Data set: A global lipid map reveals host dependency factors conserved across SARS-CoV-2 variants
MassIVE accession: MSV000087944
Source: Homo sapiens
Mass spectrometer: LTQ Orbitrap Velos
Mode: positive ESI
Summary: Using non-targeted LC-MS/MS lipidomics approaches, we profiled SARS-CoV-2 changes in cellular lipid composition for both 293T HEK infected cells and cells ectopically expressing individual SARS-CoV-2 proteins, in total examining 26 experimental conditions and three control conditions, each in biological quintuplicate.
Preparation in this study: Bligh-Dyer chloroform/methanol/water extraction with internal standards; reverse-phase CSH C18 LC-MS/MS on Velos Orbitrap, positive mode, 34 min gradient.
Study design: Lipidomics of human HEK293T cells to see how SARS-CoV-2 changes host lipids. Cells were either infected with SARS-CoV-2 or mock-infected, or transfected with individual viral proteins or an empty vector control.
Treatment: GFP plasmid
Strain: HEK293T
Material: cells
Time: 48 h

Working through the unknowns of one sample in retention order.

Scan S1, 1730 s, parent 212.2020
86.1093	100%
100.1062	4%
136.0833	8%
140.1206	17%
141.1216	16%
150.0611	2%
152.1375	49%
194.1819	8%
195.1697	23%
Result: Best ion formula, uncertain: C13H26NO+.

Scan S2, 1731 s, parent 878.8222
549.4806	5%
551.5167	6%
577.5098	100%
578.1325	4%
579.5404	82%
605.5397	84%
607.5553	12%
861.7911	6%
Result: Best ion formula, uncertain: C55H108NO6+. A better scan would help confirm this.
Fragment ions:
  577.5098 C36H67NO4+•
  605.5397 C38H71NO4+•

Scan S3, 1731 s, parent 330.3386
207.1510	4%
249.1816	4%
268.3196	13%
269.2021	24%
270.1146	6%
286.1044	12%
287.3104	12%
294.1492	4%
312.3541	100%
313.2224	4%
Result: Best ion formula, uncertain: C20H44NO2+. Some main peaks are unassigned, so the spectrum may be mixed.

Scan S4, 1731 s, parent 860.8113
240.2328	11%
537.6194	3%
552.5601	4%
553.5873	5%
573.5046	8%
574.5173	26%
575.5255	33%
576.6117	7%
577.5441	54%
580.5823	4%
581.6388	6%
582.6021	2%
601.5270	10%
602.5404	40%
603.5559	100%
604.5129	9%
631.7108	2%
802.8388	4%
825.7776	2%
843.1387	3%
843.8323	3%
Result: Best ion formula, uncertain: C55H106NO5+.

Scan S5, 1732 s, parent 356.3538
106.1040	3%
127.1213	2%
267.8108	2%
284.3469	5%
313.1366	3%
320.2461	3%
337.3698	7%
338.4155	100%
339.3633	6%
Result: Best ion formula, uncertain: C22H46NO2+. Some main peaks are unassigned, so the spectrum may be mixed.

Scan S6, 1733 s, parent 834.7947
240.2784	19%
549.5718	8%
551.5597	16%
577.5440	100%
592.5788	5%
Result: Best ion formula, uncertain: C53H104NO5+. A better scan would help confirm this.

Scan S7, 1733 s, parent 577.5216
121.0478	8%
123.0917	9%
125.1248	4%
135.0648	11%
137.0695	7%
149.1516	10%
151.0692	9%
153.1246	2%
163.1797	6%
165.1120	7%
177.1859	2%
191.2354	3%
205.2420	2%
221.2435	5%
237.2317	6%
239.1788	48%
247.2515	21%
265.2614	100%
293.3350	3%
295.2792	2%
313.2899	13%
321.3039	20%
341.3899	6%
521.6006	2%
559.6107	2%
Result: Best ion formula, uncertain: C37H69O4+. A better scan would help confirm this. Some main peaks are unassigned, so the spectrum may be mixed.

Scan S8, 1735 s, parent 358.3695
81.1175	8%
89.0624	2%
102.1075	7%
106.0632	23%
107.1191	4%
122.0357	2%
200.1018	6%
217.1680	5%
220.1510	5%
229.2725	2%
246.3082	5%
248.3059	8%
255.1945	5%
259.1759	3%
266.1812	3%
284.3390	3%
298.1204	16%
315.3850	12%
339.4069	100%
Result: Best ion formula, uncertain: C22H48NO2+.

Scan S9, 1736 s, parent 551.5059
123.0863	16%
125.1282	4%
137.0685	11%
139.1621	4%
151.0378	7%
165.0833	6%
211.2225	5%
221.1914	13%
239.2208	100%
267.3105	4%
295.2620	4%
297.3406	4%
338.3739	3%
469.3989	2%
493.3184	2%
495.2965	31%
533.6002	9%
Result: The ion is C35H67O4+. A better scan would help confirm this.

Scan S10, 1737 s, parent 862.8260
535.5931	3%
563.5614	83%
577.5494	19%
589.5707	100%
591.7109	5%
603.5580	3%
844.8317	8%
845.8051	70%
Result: Best ion formula, uncertain: C55H108NO5+. A better scan would help confirm this.

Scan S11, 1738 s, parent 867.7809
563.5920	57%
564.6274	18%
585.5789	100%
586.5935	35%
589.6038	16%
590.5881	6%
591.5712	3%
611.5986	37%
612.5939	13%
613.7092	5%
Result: Best ion formula, uncertain: C55H104NaO5+. Another ion of the same compound would help confirm this.

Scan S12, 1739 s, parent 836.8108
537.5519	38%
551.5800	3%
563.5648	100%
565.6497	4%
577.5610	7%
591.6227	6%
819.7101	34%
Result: The ion is C53H106NO5+. A better scan would help confirm this.

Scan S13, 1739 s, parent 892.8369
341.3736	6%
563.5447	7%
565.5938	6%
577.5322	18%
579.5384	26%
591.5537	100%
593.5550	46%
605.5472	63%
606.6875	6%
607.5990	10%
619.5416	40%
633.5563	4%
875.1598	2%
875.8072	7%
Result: The ion is C56H110NO6+.

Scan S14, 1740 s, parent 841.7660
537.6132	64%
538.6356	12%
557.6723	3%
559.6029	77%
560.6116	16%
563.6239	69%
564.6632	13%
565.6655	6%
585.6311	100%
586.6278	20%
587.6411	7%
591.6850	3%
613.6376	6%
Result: Best ion formula, uncertain: C53H102NaO5+. Another ion of the same compound would help confirm this.

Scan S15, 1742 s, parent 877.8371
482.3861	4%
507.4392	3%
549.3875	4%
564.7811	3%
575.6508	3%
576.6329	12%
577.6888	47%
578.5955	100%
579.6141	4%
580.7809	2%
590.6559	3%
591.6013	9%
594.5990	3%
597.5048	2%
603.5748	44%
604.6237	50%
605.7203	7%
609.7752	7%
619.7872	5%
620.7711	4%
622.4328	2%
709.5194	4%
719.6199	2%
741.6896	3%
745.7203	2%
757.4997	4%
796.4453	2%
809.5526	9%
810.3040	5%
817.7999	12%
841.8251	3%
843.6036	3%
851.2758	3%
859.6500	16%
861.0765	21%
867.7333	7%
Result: Best ion formula, uncertain: C55H109N2O5+. A better scan would help confirm this.

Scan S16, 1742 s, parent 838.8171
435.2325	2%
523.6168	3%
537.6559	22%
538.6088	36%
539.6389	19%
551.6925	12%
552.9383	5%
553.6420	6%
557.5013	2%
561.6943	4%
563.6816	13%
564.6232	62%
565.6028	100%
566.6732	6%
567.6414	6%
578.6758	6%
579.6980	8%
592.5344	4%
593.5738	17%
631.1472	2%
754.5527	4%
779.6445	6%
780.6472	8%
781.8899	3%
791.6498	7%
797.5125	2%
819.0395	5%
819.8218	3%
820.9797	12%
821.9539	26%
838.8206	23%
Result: Best ion formula, uncertain: C53H106NO5+. What was isolated is the M+2 isotope of that ion.
